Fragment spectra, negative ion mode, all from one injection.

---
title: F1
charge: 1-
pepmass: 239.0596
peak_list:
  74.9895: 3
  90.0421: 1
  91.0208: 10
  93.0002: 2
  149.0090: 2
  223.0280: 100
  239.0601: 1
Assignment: Formula candidates: C8H15O6S- (score 0.32, explains 61%). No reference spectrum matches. Eluted at 0.5 min.

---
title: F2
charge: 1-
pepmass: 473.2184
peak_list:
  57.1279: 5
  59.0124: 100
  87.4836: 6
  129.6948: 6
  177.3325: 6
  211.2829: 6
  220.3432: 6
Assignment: Ion formula probably C26H33O8-. A better scan would help confirm this. Eluted at 1.6 min.

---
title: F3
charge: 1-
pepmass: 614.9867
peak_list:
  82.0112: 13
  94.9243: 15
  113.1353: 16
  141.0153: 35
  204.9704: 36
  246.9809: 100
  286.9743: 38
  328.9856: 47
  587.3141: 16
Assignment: Likely inorganic or metal-containing ion. Eluted at 0.4 min.

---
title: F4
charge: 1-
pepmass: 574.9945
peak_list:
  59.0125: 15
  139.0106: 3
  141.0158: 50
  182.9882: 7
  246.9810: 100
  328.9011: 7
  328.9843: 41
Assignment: Likely inorganic or metal-containing ion. Eluted at 0.4 min.

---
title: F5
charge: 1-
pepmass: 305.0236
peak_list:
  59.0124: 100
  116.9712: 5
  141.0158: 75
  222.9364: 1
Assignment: Likely salt cluster ion: C8H12O8Na3-. A better scan would help confirm this. Eluted at 0.3 min.

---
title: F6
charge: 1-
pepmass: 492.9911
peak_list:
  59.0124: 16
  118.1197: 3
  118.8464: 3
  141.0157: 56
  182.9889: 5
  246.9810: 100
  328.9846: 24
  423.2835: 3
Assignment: Likely inorganic or metal-containing ion. Eluted at 0.4 min.

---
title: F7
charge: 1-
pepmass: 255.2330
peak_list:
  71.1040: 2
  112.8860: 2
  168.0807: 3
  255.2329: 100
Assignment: Ion formula probably C16H31O2-. Eluted at 0.8 min.

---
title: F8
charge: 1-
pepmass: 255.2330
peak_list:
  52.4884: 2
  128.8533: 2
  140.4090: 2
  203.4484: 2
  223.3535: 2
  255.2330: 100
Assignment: Ion formula probably C16H31O2-. A better scan would help confirm this. Eluted at 1.6 min.

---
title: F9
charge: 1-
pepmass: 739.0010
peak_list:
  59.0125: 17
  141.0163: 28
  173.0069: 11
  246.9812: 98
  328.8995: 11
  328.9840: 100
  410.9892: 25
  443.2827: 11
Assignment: Likely salt cluster ion: C14H23N2O21Na8-. A better scan would help confirm this. Eluted at 0.4 min.

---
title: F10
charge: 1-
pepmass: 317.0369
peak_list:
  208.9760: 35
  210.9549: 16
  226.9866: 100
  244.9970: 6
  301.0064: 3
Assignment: Likely inorganic or metal-containing ion. Eluted at 1.4 min.

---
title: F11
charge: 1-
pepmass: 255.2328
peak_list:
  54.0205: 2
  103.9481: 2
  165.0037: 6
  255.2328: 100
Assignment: Ion formula probably C16H31O2-. Eluted at 1.4 min.

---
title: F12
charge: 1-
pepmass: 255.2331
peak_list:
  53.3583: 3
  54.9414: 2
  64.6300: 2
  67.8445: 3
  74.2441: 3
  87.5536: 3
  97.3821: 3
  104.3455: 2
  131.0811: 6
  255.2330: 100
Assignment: Ion formula probably C16H31O2-. A better scan would help confirm this. Eluted at 0.5 min.

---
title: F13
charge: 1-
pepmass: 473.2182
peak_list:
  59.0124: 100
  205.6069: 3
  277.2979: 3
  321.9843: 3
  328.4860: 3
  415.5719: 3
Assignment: Ion formula probably C26H33O8-. A better scan would help confirm this. Eluted at 1.7 min.

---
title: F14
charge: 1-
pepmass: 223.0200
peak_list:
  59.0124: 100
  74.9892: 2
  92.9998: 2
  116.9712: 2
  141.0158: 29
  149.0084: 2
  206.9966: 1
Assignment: Likely salt cluster ion: C6H9O6Na2-. Eluted at 0.4 min.

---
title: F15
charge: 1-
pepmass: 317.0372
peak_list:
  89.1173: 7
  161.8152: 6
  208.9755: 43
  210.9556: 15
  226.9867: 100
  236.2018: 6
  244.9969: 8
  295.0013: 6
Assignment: Likely inorganic or metal-containing ion. Eluted at 1.0 min.

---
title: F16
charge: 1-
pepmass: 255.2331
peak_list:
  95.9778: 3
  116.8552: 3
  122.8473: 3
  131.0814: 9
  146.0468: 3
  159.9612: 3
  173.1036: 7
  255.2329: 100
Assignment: Ion formula probably C16H31O2-. Eluted at 0.4 min.

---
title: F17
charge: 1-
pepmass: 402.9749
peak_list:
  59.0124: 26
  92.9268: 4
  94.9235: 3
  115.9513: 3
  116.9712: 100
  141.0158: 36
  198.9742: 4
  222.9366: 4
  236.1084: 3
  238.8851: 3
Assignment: Likely inorganic or metal-containing ion. Eluted at 0.3 min.

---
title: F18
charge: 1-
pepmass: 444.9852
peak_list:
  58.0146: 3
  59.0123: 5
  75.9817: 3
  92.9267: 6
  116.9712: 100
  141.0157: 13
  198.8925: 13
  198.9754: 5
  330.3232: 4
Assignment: Likely inorganic or metal-containing ion. A better scan would help confirm this. Eluted at 0.4 min.

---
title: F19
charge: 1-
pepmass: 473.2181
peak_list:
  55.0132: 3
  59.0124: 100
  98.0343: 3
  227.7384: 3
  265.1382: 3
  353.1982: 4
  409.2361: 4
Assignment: Ion formula probably C26H33O8-. Eluted at 1.4 min.

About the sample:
Source: Homo sapiens
Instrument: Thermo Scientific Q Exactive Orbitrap
Sample: material: cerebrospinal fluid; time: 1 month after transplantation; treatment: intracerebroventricular transplantation of allogeneic neural stem cells; method: lipidomics negative mode; clinical group: secondary progressive multiple sclerosis; time group: FU1
Project: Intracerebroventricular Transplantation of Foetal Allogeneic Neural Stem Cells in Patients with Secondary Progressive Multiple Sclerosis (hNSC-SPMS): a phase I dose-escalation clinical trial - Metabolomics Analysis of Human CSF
